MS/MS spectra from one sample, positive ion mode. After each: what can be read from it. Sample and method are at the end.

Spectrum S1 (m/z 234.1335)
strong (>30%): 83.0498 [C5H7O+] 97.0654 [C6H9O+] 99.0446 [C5H7O2+] 111.0445 [C6H7O2+] 125.0600 [C7H9O2+] 128.0708 [C6H10NO2+] 142.0864 [C7H12NO2+ (loss of C3H8O3)] 166.0864 [C9H12NO2+ (loss of CH8O3)] 184.0970 [C9H14NO3+ (loss of CH6O2)] 202.1076 [C9H16NO4+ (loss of CH4O)]
medium (5-30%): 82.0655 [C5H8N+] 84.0449 [C4H6NO+] 86.0607 [C4H8NO+] 96.0815 [C6H10N+] 98.0606 [C5H8NO+] 100.0762 [C5H10NO+] 110.0603 [C6H8NO+] 113.0598 [C6H9O2+] 124.0759 [C7H10NO+] 126.0548 [C6H8NO2+] 140.0707 [C7H10NO2+ (loss of C3H10O3)] 142.0495 143.0704 [C7H11O3+ (loss of C3H9NO2)] 152.0708 [C8H10NO2+ (loss of C2H10O3)] 170.0810 [C8H12NO3+ (loss of C2H8O2)] 174.0758 [C7H12NO4+ (loss of C3H8O)] 188.1071 202.1438
ID: [M+H]+ of C10H19NO5; a weak lead is N-(4-hydroxy-2,5-dimethoxy-6-methyloxan-3-yl)acetamide, COC1OC(C)C(OC)C(O)C1NC(C)=O or something close to it. Class: Organooxygen compounds. Eluted at 74 s.

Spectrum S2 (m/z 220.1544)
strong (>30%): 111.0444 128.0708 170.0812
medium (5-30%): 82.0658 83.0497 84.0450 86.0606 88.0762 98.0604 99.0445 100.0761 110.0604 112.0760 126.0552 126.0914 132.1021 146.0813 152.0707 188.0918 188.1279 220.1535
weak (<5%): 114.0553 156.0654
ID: Likely formula C10H21NO4 ([M+H]+, ion C10H22NO4+). Much of the strong signal is not assigned to this ion. Eluted at 75 s.

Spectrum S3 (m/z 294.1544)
strong (>30%): 244.1179 [C11H18NO5+ (loss of CH6O2)] 262.1288 [C11H20NO6+ (loss of CH4O)]
medium (5-30%): 83.0497 [C5H7O+] 84.0448 [C4H6NO+] 97.0290 [C5H5O2+] 98.0605 [C5H8NO+] 110.0605 [C6H8NO+] 111.0445 [C6H7O2+] 124.0759 [C7H10NO+] 125.0598 [C7H9O2+] 126.0551 [C6H8NO2+] 128.0709 [C6H10NO2+] 140.0707 [C7H10NO2+] 141.0550 [C7H9O3+] 148.0759 [C9H10NO+] 160.0970 [C7H14NO3+] 167.0705 [C9H11O3+] 182.0815 [C9H12NO3+] 184.0967 [C9H14NO3+] 196.0617 [C9H10NO4+ (loss of C3H14O3)] 203.1070 221.1166 226.1074 [C11H16NO4+ (loss of CH8O3)] 234.1130 248.1291 249.1226 276.1263 277.1186
ID: Likely formula C12H23NO7 ([M+H]+, ion C12H24NO7+). Eluted at 77 s.

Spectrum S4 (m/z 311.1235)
strong (>30%): 293.1129 311.1245 [C14H19N2O6+ (precursor)]
medium (5-30%): 110.0603 [C6H8NO+] 133.1009 [C10H13+] 145.1019 [C11H13+] 147.0800 [C10H11O+] 161.0959 [C11H13O+] 162.0914 [C10H12NO+] 163.0755 [C10H11O2+] 173.0963 [C12H13O+] 177.0914 [C11H13O2+] 187.1126 [C13H15O+] 201.0911 [C13H13O2+] 204.1023 [C12H14NO2+] 205.0856 209.1178 [C12H17O3+] 220.0973 [C12H14NO3+ (loss of C2H5NO3)] 237.1124 [C13H17O4+ (loss of CH2N2O2)] 248.0919 [C13H14NO4+ (loss of CH5NO2)] 249.1234 [C13H17N2O3+ (loss of CH2O3)] 250.1084 [C13H16NO4+ (loss of CH3NO2)] 265.1205 266.1023 [C13H16NO5+ (loss of CH3NO)] 275.1019 276.0866 [C14H14NO5+ (loss of H2O + NH3)] 293.1484 294.0970 294.1407
ID: Likely formula C14H18N2O6 ([M+H]+, ion C14H19N2O6+). Eluted at 81 s.

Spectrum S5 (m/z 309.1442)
strong (>30%): 126.0552 [C6H8NO2+] 232.0813 309.1455 [C15H21N2O5+ (precursor)]
medium (5-30%): 84.0449 [C4H6NO+] 140.0707 [C7H10NO2+] 154.0499 [C7H8NO3+] 196.0605 [C9H10NO4+] 203.1068 [C13H15O2+] 232.1174 263.1030 [C13H15N2O4+ (loss of C2H6O)] 277.1161 277.1476 291.0979 291.1333 292.1262
weak (<5%): 85.0291 [C4H5O2+] 87.0446 [C4H7O2+] 110.0604 [C6H8NO+] 111.0444 [C6H7O2+] 121.1014 [C9H13+] 138.0551 [C7H8NO2+] 161.0960 [C11H13O+] 175.1116 [C12H15O+] 214.0709 [C9H12NO5+ (loss of C6H9N)] 220.0967 [C12H14NO3+ (loss of C3H7NO2)] 246.1125 [C14H16NO3+ (loss of CH5NO2)] 263.1354 277.0818
ID: Best ion formula, uncertain: C15H21N2O5+. Eluted at 87 s.

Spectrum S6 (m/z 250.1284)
strong (>30%): 84.0451 [C4H6NO+] 126.0552 [C6H8NO2+] 138.0551 [C7H8NO2+] 182.0813 [C9H12NO3+ (loss of CH8O3)] 200.0918 [C9H14NO4+ (loss of CH6O2)] 218.1019
medium (5-30%): 83.0498 [C5H7O+] 86.0606 [C4H8NO+] 95.0497 [C6H7O+] 96.0450 [C5H6NO+] 98.0607 [C5H8NO+] 99.0448 [C5H7O2+] 100.0762 [C5H10NO+] 108.0446 [C6H6NO+] 109.0289 [C6H5O2+] 111.0445 [C6H7O2+] 112.0762 [C6H10NO+] 113.0602 [C6H9O2+] 114.0554 [C5H8NO2+] 128.0711 [C6H10NO2+] 140.0704 [C7H10NO2+] 141.0549 [C7H9O3+] 154.0500 [C7H8NO3+ (loss of C3H12O3)] 158.0812 [C7H12NO3+ (loss of C3H8O3)] 168.0653 [C8H10NO3+ (loss of C2H10O3)] 204.1022 232.0981 232.1351
ID: Likely formula C10H19NO6 ([M+H]+, ion C10H20NO6+). Class: Organooxygen compounds. Eluted at 87 s.

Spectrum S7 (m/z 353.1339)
strong (>30%): 335.1237 [C16H19N2O6+ (loss of H2O)] 353.1350 [C16H21N2O7+ (precursor)]
medium (5-30%): 105.0704 [C8H9+] 107.0863 [C8H11+] 151.0759 [C9H11O2+] 159.0804 [C11H11O+] 173.0966 [C12H13O+] 175.0759 [C11H11O2+] 203.1071 [C13H15O2+] 246.0765 [C13H12NO4+] 246.1130 [C14H16NO3+] 271.0992 276.1089 [C11H18NO7+ (loss of C5H3N)] 279.0972 289.1160 [C12H19NO7+•] 291.1337 293.1150 [C14H17N2O5+ (loss of C2H4O2)] 307.0916 307.1272 308.1154 317.1119 318.0977 [C16H16NO6+ (loss of H2O + NH3)] 321.1065 321.1411 335.0851 335.1609 336.1121 336.1540
ID: The ion is C16H21N2O7+. A better scan would help confirm this. Eluted at 87 s.

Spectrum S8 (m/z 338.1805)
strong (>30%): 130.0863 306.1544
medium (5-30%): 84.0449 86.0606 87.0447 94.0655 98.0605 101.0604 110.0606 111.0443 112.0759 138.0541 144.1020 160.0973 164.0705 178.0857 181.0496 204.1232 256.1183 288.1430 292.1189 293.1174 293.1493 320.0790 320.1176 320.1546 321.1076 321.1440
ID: The ion is C14H28NO8+. A better scan would help confirm this. Eluted at 88 s.

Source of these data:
Source given for the study: environmental samples
Acquired on: Q Exactive
Preparation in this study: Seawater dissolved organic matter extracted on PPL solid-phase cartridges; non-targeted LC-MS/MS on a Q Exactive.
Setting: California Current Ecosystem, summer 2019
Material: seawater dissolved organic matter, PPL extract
Extract: PPL solid-phase extraction
Data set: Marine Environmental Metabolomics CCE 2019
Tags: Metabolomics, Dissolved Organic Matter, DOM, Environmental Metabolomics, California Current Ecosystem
